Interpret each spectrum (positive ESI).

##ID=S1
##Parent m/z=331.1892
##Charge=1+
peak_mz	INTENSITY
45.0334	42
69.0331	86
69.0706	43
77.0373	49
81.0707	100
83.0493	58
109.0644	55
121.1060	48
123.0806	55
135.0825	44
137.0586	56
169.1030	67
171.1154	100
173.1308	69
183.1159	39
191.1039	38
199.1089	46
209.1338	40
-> C20H27O4+; most likely C20H26O4 as [M+H]+. No structure assigned. tR 406 s.

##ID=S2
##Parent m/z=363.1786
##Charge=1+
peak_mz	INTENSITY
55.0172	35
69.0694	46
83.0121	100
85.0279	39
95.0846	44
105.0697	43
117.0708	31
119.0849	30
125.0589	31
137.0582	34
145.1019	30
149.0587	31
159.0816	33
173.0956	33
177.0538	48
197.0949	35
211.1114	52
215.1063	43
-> C20H27O6+; most likely C20H26O6 as [M+H]+. No structure assigned. (p = 0.90). tR 413 s.
Ranked candidates for C20H26O6 [M+H]+: 31% Enmein, C=C1C(=O)C23CC1CCC2C12COC(O)C1C(C)(C)C(O)CC2OC3=O | 12% C=C1C(=O)OC2CC(C)=CC(=O)CC(C)C(OC(=O)C(C)=CC)C(O)C12 | 6% C=C1C(=O)OC2C=C(C)CCC=C(C)C(OC(=O)C3(C)OC3C)C(O)C12 | 51% something else
Annotated peaks: m/z 55.0172 C3H3O+ | m/z 69.0694 C5H9+ | m/z 83.0121 C4H3O2+ | m/z 85.0279 C4H5O2+ | m/z 95.0846 C7H11+ | m/z 105.0697 C8H9+ | m/z 117.0708 C9H9+ | m/z 119.0849 C9H11+ | m/z 125.0589 C7H9O2+ | m/z 145.1019 C11H13+ | m/z 173.0956 C12H13O+ | m/z 177.0538 C10H9O3+ | m/z 211.1114 C15H15O+ | m/z 215.1063 C14H15O2+

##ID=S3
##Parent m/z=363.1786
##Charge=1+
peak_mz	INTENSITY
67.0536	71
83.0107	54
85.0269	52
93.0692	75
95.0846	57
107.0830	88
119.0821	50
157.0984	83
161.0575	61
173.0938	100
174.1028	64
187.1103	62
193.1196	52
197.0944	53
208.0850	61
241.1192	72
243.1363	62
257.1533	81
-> Ion formula C20H27O6+; adduct and structure open. A better scan would help confirm this. Some main peaks are unassigned, so the spectrum may be mixed. tR 407 s.

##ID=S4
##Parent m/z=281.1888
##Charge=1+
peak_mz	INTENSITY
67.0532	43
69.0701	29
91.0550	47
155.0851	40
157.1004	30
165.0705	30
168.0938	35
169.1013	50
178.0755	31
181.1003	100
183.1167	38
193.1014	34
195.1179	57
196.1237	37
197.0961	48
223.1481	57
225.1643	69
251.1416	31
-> Best ion formula, uncertain: C20H25O+. (p = 0.79). tR 424 s.
Annotated peaks: m/z 69.0701 C5H9+ | m/z 91.0550 C7H7+ | m/z 155.0851 C12H11+ | m/z 157.1004 C12H13+ | m/z 165.0705 C13H9+ | m/z 168.0938 C13H12+• | m/z 169.1013 C13H13+ | m/z 181.1003 C14H13+ | m/z 183.1167 C14H15+ loss of C6H10O | m/z 193.1014 C15H13+ loss of C5H12O | m/z 197.0961 C14H13O+ loss of C6H12 | m/z 223.1481 C17H19+ loss of C3H6O | m/z 225.1643 C17H21+ loss of C3H4O

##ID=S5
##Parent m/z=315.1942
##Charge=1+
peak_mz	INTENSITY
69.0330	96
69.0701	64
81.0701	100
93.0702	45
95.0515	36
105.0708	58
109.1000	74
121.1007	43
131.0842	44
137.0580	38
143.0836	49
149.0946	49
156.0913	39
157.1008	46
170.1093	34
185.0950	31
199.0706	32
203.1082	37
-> Ion formula C20H27O3+; adduct and structure open. tR 408 s.

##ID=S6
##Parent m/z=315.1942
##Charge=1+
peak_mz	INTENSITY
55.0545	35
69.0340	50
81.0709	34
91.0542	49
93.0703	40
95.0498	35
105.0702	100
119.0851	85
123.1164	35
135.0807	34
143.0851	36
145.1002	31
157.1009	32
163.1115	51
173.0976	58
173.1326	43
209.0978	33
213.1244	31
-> C20H27O3+; most likely C20H26O3 as [M+H]+. No structure assigned. (p = 0.84). tR 406 s.
Ranked candidates for C20H26O3 [M+H]+: 29% 4-Oxoretinoic acid, CC(C=CC1=C(C)C(=O)CCC1(C)C)=CC=CC(C)=CC(=O)O | 3% 4-Oxo-13-cis-retinoate, CC(C=CC1=C(C)CCC(=O)C1(C)C)=CC=CC(C)=CC(=O)O | 68% something else
Annotated peaks: m/z 55.0545 C4H7+ | m/z 69.0340 C4H5O+ | m/z 81.0709 C6H9+ | m/z 91.0542 C7H7+ | m/z 93.0703 C7H9+ | m/z 95.0498 C6H7O+ | m/z 105.0702 C8H9+ | m/z 119.0851 C9H11+ | m/z 123.1164 C9H15+ | m/z 135.0807 C9H11O+ | m/z 143.0851 C11H11+ | m/z 157.1009 C12H13+ | m/z 163.1115 C11H15O+ | m/z 173.1326 C13H17+

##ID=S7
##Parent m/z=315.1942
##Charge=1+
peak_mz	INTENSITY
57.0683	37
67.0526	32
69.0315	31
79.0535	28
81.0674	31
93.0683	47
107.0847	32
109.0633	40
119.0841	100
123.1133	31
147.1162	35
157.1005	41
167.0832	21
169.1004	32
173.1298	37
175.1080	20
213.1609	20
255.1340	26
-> Ion formula C20H27O3+; adduct and structure open. Some main peaks are unassigned, so the spectrum may be mixed. tR 407 s.

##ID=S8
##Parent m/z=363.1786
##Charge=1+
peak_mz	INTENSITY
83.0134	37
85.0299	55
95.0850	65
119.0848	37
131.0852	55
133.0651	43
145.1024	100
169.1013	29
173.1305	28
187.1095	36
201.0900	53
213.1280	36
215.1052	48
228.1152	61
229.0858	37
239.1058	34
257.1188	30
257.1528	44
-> C20H27O6+; most likely C20H26O6 as [M+H]+. No structure assigned. (p = 0.82). tR 416 s.
Ranked candidates for C20H26O6 [M+H]+: 19% Nodosin, C=C1C(=O)C23CC1CC(O)C2C12COC(O)C1C(C)(C)CCC2OC3=O | 81% something else
Annotated peaks: m/z 83.0134 C4H3O2+ | m/z 95.0850 C7H11+ | m/z 119.0848 C9H11+ | m/z 131.0852 C10H11+ | m/z 133.0651 C9H9O+ | m/z 169.1013 C13H13+ | m/z 213.1280 C15H17O+ | m/z 228.1152 C15H16O2+• | m/z 229.0858 C14H13O3+ | m/z 257.1528 C17H21O2+

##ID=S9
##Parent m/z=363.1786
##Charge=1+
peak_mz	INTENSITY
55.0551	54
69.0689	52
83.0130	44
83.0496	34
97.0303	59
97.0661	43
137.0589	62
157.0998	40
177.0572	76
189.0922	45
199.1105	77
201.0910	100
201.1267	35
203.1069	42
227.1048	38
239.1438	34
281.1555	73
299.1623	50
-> C20H27O6+; most likely C20H26O6 as [M+H]+. No structure assigned. tR 409 s.

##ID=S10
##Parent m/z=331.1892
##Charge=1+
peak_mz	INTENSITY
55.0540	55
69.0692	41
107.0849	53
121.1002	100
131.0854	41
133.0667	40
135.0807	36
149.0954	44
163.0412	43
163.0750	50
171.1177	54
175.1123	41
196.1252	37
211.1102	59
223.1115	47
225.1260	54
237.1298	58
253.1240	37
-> C20H27O4+; most likely C20H26O4 as [M+H]+. No structure assigned. (p = 0.73). tR 411 s.
Annotated peaks: m/z 55.0540 C4H7+ | m/z 69.0692 C5H9+ | m/z 107.0849 C8H11+ | m/z 121.1002 C9H13+ | m/z 131.0854 C10H11+ | m/z 135.0807 C9H11O+ | m/z 149.0954 C10H13O+ | m/z 163.0750 C10H11O2+ | m/z 171.1177 C13H15+ | m/z 175.1123 C12H15O+ | m/z 196.1252 C15H16+•

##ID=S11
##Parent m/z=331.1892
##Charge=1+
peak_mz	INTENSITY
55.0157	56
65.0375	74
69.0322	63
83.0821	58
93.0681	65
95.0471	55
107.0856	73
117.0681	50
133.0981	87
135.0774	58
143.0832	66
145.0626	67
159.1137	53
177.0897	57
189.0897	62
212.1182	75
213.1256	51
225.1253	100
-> Best ion formula, uncertain: C20H27O4+. Some main peaks are unassigned, so the spectrum may be mixed. tR 405 s.

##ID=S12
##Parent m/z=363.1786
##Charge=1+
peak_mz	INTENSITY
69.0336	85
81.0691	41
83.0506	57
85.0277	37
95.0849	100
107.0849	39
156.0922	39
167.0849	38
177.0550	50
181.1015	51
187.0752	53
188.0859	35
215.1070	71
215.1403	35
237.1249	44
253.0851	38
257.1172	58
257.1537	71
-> C20H27O6+; most likely C20H26O6 as [M+H]+. No structure assigned. (p = 0.74). tR 408 s.
Annotated peaks: m/z 69.0336 C4H5O+ | m/z 81.0691 C6H9+ | m/z 85.0277 C4H5O2+ | m/z 95.0849 C7H11+ | m/z 107.0849 C8H11+ | m/z 167.0849 C13H11+ | m/z 177.0550 C10H9O3+ | m/z 181.1015 C14H13+ | m/z 187.0752 C12H11O2+ | m/z 215.1070 C14H15O2+ | m/z 257.1172 C16H17O3+ | m/z 257.1537 C17H21O2+

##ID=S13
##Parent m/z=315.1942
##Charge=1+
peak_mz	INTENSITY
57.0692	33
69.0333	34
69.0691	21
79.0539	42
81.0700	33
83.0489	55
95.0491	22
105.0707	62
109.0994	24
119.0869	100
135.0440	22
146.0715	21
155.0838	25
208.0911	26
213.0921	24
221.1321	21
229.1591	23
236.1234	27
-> Ion formula C20H27O3+; adduct and structure open. (p = 0.99). tR 409 s.
Annotated peaks: m/z 57.0692 C4H9+ | m/z 69.0333 C4H5O+ | m/z 69.0691 C5H9+ | m/z 79.0539 C6H7+ | m/z 81.0700 C6H9+ | m/z 83.0489 C5H7O+ | m/z 95.0491 C6H7O+ | m/z 105.0707 C8H9+ | m/z 135.0440 C8H7O2+ | m/z 213.0921 C14H13O2+ | m/z 221.1321 C17H17+ loss of C3H10O3 | m/z 229.1591 C16H21O+ loss of C4H6O2

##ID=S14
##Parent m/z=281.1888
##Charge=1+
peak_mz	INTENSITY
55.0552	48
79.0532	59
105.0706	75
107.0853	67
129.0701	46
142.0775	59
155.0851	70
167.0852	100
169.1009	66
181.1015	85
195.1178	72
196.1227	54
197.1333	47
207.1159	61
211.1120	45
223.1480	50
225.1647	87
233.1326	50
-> Best ion formula, uncertain: C20H25O+. (p = 0.80). tR 423 s.
Annotated peaks: m/z 55.0552 C4H7+ | m/z 105.0706 C8H9+ | m/z 107.0853 C8H11+ | m/z 129.0701 C10H9+ | m/z 142.0775 C11H10+• | m/z 155.0851 C12H11+ | m/z 167.0852 C13H11+ | m/z 169.1009 C13H13+ | m/z 181.1015 C14H13+ | m/z 195.1178 C15H15+ loss of C5H10O | m/z 197.1333 C15H17+ loss of C5H8O | m/z 211.1120 C15H15O+ loss of C5H10 | m/z 223.1480 C17H19+ loss of C3H6O | m/z 225.1647 C17H21+ loss of C3H4O | m/z 233.1326 C18H17+ loss of C2H8O

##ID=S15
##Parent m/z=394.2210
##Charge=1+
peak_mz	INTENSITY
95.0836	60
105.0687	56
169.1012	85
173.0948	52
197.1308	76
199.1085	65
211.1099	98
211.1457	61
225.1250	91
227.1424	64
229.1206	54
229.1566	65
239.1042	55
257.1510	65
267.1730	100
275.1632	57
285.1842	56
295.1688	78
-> Best ion formula, uncertain: C21H32NO6+. A better scan would help confirm this. tR 427 s.

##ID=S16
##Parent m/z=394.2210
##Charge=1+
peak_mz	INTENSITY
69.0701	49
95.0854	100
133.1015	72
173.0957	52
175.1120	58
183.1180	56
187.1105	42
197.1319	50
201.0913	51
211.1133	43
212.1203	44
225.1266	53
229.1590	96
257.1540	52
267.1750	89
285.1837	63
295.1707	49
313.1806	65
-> Best ion formula, uncertain: C21H32NO6+. (p = 0.87). tR 425 s.
Annotated peaks: m/z 69.0701 C5H9+ | m/z 95.0854 C7H11+ | m/z 133.1015 C10H13+ | m/z 173.0957 C12H13O+ | m/z 175.1120 C12H15O+ | m/z 197.1319 C15H17+ | m/z 201.0913 C13H13O2+ | m/z 212.1203 C15H16O+• | m/z 229.1590 C16H21O+ | m/z 257.1540 C17H21O2+ | m/z 267.1750 C19H23O+ | m/z 285.1837 C19H25O2+ | m/z 295.1707 C20H23O2+ loss of CH9NO4 | m/z 313.1806 C20H25O3+ loss of CH7NO3

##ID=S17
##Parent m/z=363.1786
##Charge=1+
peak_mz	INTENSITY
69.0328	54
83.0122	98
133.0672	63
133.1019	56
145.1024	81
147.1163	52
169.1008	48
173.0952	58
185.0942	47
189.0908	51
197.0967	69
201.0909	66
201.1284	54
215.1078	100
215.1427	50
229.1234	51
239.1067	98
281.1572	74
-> C20H27O6+; most likely C20H26O6 as [M+H]+. No structure assigned. (p = 0.75). tR 414 s.
Ranked candidates for C20H26O6 [M+H]+: 18% Nodosin, C=C1C(=O)C23CC1CC(O)C2C12COC(O)C1C(C)(C)CCC2OC3=O | 82% something else
Annotated peaks: m/z 69.0328 C4H5O+ | m/z 83.0122 C4H3O2+ | m/z 133.1019 C10H13+ | m/z 147.1163 C11H15+ | m/z 169.1008 C13H13+ | m/z 189.0908 C12H13O2+ | m/z 197.0967 C14H13O+ | m/z 201.0909 C13H13O2+ | m/z 201.1284 C14H17O+ | m/z 215.1427 C15H19O+ | m/z 229.1234 C15H17O2+

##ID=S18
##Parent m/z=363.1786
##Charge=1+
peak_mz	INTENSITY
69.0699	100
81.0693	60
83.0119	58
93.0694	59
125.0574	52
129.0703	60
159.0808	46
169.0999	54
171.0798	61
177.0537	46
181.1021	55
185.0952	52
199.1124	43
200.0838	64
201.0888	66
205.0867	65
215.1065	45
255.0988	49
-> C20H27O6+; most likely C20H26O6 as [M+H]+. No structure assigned. (p = 0.72). tR 410 s.
Annotated peaks: m/z 69.0699 C5H9+ | m/z 81.0693 C6H9+ | m/z 83.0119 C4H3O2+ | m/z 93.0694 C7H9+ | m/z 129.0703 C10H9+ | m/z 159.0808 C11H11O+ | m/z 171.0798 C12H11O+ | m/z 177.0537 C10H9O3+ | m/z 181.1021 C14H13+ | m/z 185.0952 C13H13O+ | m/z 199.1124 C14H15O+ | m/z 200.0838 C13H12O2+• | m/z 205.0867 C12H13O3+ | m/z 215.1065 C14H15O2+

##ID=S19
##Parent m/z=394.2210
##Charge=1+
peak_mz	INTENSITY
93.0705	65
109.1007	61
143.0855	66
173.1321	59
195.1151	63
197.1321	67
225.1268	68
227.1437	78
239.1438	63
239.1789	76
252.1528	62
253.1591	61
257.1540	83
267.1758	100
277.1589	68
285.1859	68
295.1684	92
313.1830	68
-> Best ion formula, uncertain: C21H32NO6+. (p = 0.81). tR 422 s.
Annotated peaks: m/z 93.0705 C7H9+ | m/z 109.1007 C8H13+ | m/z 143.0855 C11H11+ | m/z 173.1321 C13H17+ | m/z 197.1321 C15H17+ | m/z 227.1437 C16H19O+ | m/z 239.1789 C18H23+ | m/z 253.1591 C18H21O+ | m/z 257.1540 C17H21O2+ | m/z 277.1589 C20H21O+ | m/z 285.1859 C19H25O2+ | m/z 295.1684 C20H23O2+ loss of CH9NO4

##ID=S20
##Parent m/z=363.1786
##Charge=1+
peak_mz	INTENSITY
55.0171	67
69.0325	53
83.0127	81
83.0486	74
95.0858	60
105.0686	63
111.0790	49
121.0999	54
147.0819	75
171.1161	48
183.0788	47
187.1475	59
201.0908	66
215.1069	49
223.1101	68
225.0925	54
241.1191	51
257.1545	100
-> C20H27O6+; most likely C20H26O6 as [M+H]+. No structure assigned. (p = 0.72). tR 418 s.
Annotated peaks: m/z 55.0171 C3H3O+ | m/z 69.0325 C4H5O+ | m/z 83.0127 C4H3O2+ | m/z 83.0486 C5H7O+ | m/z 95.0858 C7H11+ | m/z 171.1161 C13H15+ | m/z 187.1475 C14H19+ | m/z 201.0908 C13H13O2+ | m/z 215.1069 C14H15O2+ | m/z 257.1545 C17H21O2+

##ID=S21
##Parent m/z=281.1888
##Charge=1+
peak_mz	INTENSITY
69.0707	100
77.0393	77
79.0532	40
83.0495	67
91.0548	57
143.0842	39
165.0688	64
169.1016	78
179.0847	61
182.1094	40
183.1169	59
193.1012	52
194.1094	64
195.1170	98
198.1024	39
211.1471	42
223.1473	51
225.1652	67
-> Best ion formula, uncertain: C20H25O+. (p = 0.57). tR 421 s.
Annotated peaks: m/z 69.0707 C5H9+ | m/z 77.0393 C6H5+ | m/z 83.0495 C5H7O+ | m/z 91.0548 C7H7+ | m/z 169.1016 C13H13+ | m/z 179.0847 C14H11+ | m/z 182.1094 C14H14+• | m/z 183.1169 C14H15+ loss of C6H10O | m/z 193.1012 C15H13+ loss of C5H12O | m/z 194.1094 C15H14+• | m/z 195.1170 C15H15+ loss of C5H10O | m/z 223.1473 C17H19+ loss of C3H6O

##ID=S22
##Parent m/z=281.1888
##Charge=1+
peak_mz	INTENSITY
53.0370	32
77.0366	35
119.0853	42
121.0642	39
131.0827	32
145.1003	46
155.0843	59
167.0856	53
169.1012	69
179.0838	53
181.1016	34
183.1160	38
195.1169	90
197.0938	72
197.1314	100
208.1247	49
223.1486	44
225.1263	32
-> Best ion formula, uncertain: C20H25O+. A better scan would help confirm this. (p = 0.77). tR 420 s.
Annotated peaks: m/z 119.0853 C9H11+ | m/z 121.0642 C8H9O+ | m/z 145.1003 C11H13+ | m/z 167.0856 C13H11+ | m/z 169.1012 C13H13+ | m/z 181.1016 C14H13+ | m/z 183.1160 C14H15+ loss of C6H10O | m/z 195.1169 C15H15+ loss of C5H10O | m/z 208.1247 C16H16+• | m/z 223.1486 C17H19+ loss of C3H6O

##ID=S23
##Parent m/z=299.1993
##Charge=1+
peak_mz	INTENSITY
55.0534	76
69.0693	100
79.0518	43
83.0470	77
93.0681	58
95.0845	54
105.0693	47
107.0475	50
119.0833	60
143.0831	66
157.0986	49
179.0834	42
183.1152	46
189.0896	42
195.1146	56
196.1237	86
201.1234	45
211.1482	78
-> Ion formula C20H27O2+; adduct and structure open. A better scan would help confirm this. Some main peaks are unassigned, so the spectrum may be mixed. tR 407 s.

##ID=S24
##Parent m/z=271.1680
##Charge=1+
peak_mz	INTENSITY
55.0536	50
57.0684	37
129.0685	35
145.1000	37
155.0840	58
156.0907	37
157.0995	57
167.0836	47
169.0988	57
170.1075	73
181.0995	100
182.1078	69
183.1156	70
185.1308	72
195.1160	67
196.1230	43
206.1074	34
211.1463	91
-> Best ion formula, uncertain: C18H23O2+. tR 427 s.

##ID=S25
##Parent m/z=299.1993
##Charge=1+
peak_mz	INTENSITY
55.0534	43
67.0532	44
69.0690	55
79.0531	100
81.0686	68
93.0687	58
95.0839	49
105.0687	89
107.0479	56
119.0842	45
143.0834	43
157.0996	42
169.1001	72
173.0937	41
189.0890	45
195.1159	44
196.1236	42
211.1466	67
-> Best ion formula, uncertain: C20H27O2+. tR 427 s.

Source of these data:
Source: Sandwithia guyanensis
Acquired on: 6520 Quadrupole Time-of-Flight LC/MS
Preparation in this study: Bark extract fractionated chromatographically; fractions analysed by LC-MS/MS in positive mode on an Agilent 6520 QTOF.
This injection: fraction: F14; material: bark
Project: Sandwithia guyanensis extract and fractions
Tags: Sandwithia, Euphorbiaceae
Accession: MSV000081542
